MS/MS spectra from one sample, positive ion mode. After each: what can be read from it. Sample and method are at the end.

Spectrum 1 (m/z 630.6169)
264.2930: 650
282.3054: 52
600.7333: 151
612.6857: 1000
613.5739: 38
Composition C42H80NO2+; not identified further. A better scan would help confirm this. Much of the strong signal is not assigned to this ion. RT 63.7 min.

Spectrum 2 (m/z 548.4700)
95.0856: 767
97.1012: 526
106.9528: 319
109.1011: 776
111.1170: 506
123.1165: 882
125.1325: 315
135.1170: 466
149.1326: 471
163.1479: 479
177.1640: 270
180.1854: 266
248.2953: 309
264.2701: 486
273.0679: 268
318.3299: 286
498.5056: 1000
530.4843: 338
Fragments with one fitting formula: 163.1479 C12H19+, 149.1326 C11H17+, 135.1170 C10H15+, 125.1325 C9H17+, 123.1165 C9H15+, 111.1170 C8H15+, 109.1011 C8H13+, 97.1012 C7H13+, 95.0856 C7H11+. Formula: undetermined. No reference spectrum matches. RT 63.8 min.

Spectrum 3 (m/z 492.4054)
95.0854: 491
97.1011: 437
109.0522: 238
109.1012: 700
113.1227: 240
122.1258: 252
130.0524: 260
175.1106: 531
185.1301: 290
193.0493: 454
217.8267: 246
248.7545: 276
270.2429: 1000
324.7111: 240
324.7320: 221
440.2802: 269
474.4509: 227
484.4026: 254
Fragments with one fitting formula: 109.1012 C8H13+, 97.1011 C7H13+, 95.0854 C7H11+. Formula candidates: C30H54NO4+ (46% of fragment height). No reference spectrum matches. RT 63.9 min.

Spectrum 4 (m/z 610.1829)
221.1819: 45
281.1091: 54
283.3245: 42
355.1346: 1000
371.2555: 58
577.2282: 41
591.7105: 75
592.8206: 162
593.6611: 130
Reads as siloxane background ion. A better scan would help confirm this. RT 63.9 min.

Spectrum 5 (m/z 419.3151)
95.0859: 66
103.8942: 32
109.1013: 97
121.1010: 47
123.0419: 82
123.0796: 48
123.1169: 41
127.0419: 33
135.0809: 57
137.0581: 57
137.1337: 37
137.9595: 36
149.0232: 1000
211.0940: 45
[M+H]+ of C26H42O4; a weak lead is Diisononyl phthalate, CC(C)CCCCCCOC(=O)c1ccccc1C(=O)OCCCCCCC(C)C or something close to it. Likely class: Benzene and substituted derivatives. RT 63.9 min.
Ranked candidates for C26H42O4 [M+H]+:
  Diisononyl phthalate, CC(C)CCCCCCOC(=O)c1ccccc1C(=O)OCCCCCCC(C)C: 0.60
  Octyl decyl phthalate, CCCCCCCCCCOC(=O)c1ccccc1C(=O)OCCCCCCCC: 0.03
  Dinonyl phthalate, CCCCCCCCCOC(=O)c1ccccc1C(=O)OCCCCCCCCC: 0.03
  not listed: 0.34
Peak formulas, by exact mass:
  149.0232: C8H5O3+
  135.0809: C9H11O+
  123.1169: C9H15+
  123.0796: C8H11O+
  121.1010: C9H13+
  109.1013: C8H13+
  95.0859: C7H11+

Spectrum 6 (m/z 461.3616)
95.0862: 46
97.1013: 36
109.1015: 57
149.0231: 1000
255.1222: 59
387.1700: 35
Likely formula C29H48O4 ([M+H]+, ion C29H49O4+). RT 64.0 min.
Ranked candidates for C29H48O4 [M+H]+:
  1-O-decyl 2-O-undecyl benzene-1,2-dicarboxylate, CCCCCCCCCCCOC(=O)c1ccccc1C(=O)OCCCCCCCCCC: 0.16
  2-henicosoxycarbonylbenzoic acid, CCCCCCCCCCCCCCCCCCCCCOC(=O)c1ccccc1C(=O)O: 0.10
  2-O-heptan-2-yl 1-O-tetradecyl benzene-1,2-dicarboxylate, CCCCCCCCCCCCCCOC(=O)c1ccccc1C(=O)OC(C)CCCCC: 0.03
  not listed: 0.71
Peak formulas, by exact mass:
  149.0231: C8H5O3+
  109.1015: C8H13+
  95.0862: C7H11+

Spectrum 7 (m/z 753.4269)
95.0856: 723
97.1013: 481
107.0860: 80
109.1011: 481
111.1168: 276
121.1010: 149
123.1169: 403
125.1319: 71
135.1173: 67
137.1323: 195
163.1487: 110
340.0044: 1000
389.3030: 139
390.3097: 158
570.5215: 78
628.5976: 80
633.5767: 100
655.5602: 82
Fragments with one fitting formula: 163.1487 C12H19+, 137.1323 C10H17+, 135.1173 C10H15+, 125.1319 C9H17+, 123.1169 C9H15+, 121.1010 C9H13+, 111.1168 C8H15+, 109.1011 C8H13+, 107.0860 C8H11+, 97.1013 C7H13+, 95.0856 C7H11+. Formula: undetermined. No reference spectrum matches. RT 64.1 min.

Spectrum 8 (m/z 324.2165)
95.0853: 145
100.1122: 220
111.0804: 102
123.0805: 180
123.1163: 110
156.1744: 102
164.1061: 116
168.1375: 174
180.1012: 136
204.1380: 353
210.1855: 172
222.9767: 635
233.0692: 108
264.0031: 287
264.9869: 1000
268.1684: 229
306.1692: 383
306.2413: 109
Ion formula probably C18H30NO4+. A better scan would help confirm this. RT 64.1 min.

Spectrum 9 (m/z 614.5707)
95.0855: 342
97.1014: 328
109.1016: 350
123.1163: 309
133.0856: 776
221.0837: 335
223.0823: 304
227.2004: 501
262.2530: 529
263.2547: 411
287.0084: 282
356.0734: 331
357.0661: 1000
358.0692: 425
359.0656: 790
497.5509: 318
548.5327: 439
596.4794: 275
Fragments with one fitting formula: 123.1163 C9H15+, 109.1016 C8H13+, 97.1014 C7H13+, 95.0855 C7H11+. Formula: undetermined. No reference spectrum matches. RT 64.2 min.

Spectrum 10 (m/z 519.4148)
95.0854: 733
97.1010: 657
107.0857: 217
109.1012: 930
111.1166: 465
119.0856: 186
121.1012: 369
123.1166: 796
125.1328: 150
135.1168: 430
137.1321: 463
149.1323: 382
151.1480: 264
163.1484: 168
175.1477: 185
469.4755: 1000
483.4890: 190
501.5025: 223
Fragments with one fitting formula: 163.1484 C12H19+, 151.1480 C11H19+, 149.1323 C11H17+, 137.1321 C10H17+, 135.1168 C10H15+, 125.1328 C9H17+, 123.1166 C9H15+, 121.1012 C9H13+, 119.0856 C9H11+, 111.1166 C8H15+, 109.1012 C8H13+, 107.0857 C8H11+, 97.1010 C7H13+, 95.0854 C7H11+. Formula: undetermined. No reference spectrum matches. RT 64.6 min.

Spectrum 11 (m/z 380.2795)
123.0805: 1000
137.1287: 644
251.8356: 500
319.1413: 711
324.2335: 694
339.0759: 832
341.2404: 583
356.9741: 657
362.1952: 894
Ion formula probably C22H38NO4+. RT 64.6 min.

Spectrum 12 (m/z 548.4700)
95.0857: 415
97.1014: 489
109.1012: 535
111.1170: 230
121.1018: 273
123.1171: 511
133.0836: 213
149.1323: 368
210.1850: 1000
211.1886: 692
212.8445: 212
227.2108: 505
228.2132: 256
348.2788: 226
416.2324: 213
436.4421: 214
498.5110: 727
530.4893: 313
Fragments with one fitting formula: 149.1323 C11H17+, 123.1171 C9H15+, 121.1018 C9H13+, 111.1170 C8H15+, 109.1012 C8H13+, 97.1014 C7H13+, 95.0857 C7H11+. Formula: undetermined. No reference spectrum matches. RT 64.7 min.

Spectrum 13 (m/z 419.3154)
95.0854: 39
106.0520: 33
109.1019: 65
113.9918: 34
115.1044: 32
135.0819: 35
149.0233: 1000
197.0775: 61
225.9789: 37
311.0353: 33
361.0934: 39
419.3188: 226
[M+H]+ of C26H42O4; a weak lead is Diisononyl phthalate, CC(C)CCCCCCOC(=O)c1ccccc1C(=O)OCCCCCCC(C)C or something close to it. RT 64.9 min.
Ranked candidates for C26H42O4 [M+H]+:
  Diisononyl phthalate, CC(C)CCCCCCOC(=O)c1ccccc1C(=O)OCCCCCCC(C)C: 0.61
  Octyl decyl phthalate, CCCCCCCCCCOC(=O)c1ccccc1C(=O)OCCCCCCCC: 0.03
  Dinonyl phthalate, CCCCCCCCCOC(=O)c1ccccc1C(=O)OCCCCCCCCC: 0.03
  not listed: 0.33
Peak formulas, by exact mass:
  419.3188: C26H43O4+ precursor
  149.0233: C8H5O3+
  109.1019: C8H13+

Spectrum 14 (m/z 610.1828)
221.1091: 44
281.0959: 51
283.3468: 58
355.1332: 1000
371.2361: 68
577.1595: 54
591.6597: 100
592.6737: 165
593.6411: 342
Reads as siloxane background ion. A better scan would help confirm this. RT 65.0 min.

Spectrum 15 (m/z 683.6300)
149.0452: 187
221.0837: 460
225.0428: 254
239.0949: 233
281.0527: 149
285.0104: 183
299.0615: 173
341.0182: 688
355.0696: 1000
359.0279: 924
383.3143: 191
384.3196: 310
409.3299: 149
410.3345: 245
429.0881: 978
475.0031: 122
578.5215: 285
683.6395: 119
Formula: undetermined. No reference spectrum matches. RT 65.2 min.

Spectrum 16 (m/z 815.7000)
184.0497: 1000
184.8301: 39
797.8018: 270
Tentatively the lipid SM 42:0;O3 (C47H97N2O7P, [M+H-H2O]+). RT 65.2 min.

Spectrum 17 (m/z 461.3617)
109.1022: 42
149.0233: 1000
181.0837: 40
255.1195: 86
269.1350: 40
[M+H]+ of C29H48O4; a weak lead is 1-O-decyl 2-O-(9-methyldecyl) benzene-1,2-dicarboxylate, CCCCCCCCCCOC(=O)c1ccccc1C(=O)OCCCCCCCCC(C)C or something close to it. Likely class: Benzene and substituted derivatives. RT 65.2 min.
Ranked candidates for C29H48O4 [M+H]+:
  1-O-decyl 2-O-undecyl benzene-1,2-dicarboxylate, CCCCCCCCCCCOC(=O)c1ccccc1C(=O)OCCCCCCCCCC: 0.25
  CCCCCCCCCCCCCCOC(=O)c1ccccc1C(=O)OC(C(C)C)C(C)C: 0.04
  2-O-heptan-2-yl 1-O-tetradecyl benzene-1,2-dicarboxylate, CCCCCCCCCCCCCCOC(=O)c1ccccc1C(=O)OC(C)CCCCC: 0.03
  1-O-decyl 2-O-(9-methyldecyl) benzene-1,2-dicarboxylate, CCCCCCCCCCOC(=O)c1ccccc1C(=O)OCCCCCCCCC(C)C: 0.03
  not listed: 0.65
Peak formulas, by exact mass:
  149.0233: C8H5O3+
  109.1022: C8H13+

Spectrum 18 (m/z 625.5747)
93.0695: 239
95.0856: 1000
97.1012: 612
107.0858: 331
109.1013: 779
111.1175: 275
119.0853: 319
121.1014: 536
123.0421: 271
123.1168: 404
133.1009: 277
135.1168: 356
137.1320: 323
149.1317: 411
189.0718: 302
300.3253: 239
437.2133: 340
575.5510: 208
Ion formula probably C39H77O5+. RT 65.3 min.
Peak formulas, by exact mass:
  149.1317: C11H17+
  137.1320: C10H17+
  135.1168: C10H15+
  133.1009: C10H13+
  123.1168: C9H15+
  121.1014: C9H13+
  119.0853: C9H11+
  111.1175: C8H15+
  109.1013: C8H13+
  107.0858: C8H11+
  97.1012: C7H13+
  95.0856: C7H11+
  93.0695: C7H9+

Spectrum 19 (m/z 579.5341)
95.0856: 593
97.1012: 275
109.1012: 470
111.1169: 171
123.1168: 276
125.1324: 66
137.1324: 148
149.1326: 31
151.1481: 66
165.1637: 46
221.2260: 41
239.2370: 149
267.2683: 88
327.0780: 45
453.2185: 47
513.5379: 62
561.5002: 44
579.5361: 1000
Ion formula probably C37H71O4+. RT 65.4 min.
Peak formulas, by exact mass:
  579.5361: C37H71O4+ precursor
  267.2683: C18H35O+
  239.2370: C16H31O+
  221.2260: C16H29+
  165.1637: C12H21+
  151.1481: C11H19+
  149.1326: C11H17+
  137.1324: C10H17+
  125.1324: C9H17+
  123.1168: C9H15+
  111.1169: C8H15+
  109.1012: C8H13+
  97.1012: C7H13+
  95.0856: C7H11+

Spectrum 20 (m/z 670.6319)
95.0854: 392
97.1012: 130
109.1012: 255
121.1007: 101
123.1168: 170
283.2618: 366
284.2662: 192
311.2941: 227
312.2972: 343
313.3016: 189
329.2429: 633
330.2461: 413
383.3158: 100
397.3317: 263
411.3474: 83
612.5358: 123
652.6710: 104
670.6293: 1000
Fragments with one fitting formula: 123.1168 C9H15+, 121.1007 C9H13+, 109.1012 C8H13+, 97.1012 C7H13+, 95.0854 C7H11+. Formula: undetermined. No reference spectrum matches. RT 65.4 min.

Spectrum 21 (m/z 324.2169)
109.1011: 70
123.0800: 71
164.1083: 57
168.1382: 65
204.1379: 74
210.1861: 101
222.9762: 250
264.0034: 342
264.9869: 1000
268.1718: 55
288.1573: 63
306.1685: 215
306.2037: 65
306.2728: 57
Ion formula probably C18H30NO4+. A better scan would help confirm this. RT 65.4 min.

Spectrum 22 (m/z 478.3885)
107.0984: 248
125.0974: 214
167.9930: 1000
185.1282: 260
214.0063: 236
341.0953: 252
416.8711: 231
Ion formula probably C29H52NO4+. RT 65.5 min.

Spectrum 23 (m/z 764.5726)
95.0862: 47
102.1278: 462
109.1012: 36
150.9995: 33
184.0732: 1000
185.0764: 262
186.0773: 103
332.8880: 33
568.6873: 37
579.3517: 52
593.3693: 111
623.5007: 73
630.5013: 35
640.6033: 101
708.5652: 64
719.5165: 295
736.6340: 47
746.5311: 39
Losses from the precursor: C2H7N to 719.5165. Fragments with one fitting formula: 102.1278 C6H16N+. Formula: undetermined. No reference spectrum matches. RT 65.5 min.

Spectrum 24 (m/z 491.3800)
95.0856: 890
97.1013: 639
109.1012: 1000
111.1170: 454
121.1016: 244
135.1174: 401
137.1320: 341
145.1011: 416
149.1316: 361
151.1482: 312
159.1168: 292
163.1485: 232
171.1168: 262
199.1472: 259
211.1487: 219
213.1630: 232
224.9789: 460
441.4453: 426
Fragments with one fitting formula: 171.1168 C13H15+, 163.1485 C12H19+, 159.1168 C12H15+, 151.1482 C11H19+, 145.1011 C11H13+, 137.1320 C10H17+, 135.1174 C10H15+, 121.1016 C9H13+, 111.1170 C8H15+, 109.1012 C8H13+, 97.1013 C7H13+, 95.0856 C7H11+. Formula: undetermined. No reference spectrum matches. RT 65.5 min.

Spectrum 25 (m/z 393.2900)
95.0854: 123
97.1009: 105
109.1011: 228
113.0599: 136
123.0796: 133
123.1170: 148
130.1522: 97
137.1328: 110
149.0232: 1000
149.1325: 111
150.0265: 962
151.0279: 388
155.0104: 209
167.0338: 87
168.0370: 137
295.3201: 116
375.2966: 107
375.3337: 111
Fragments with one fitting formula: 149.1325 C11H17+, 137.1328 C10H17+, 123.1170 C9H15+, 109.1011 C8H13+, 97.1009 C7H13+, 95.0854 C7H11+. Formula: undetermined. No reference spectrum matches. RT 65.6 min.

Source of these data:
Source: Mus musculus; MERS coronavirus
Mass spectrometer: LTQ Orbitrap Velos
Dose: 5x10^4 pfu
Method: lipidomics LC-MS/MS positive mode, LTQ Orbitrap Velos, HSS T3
Time: day 7
Strain: C57BL/6J-hDPP4
Material: lung
Treatment: icMERS-CoV MA1 infection, 5x10^4 pfu
Dataset: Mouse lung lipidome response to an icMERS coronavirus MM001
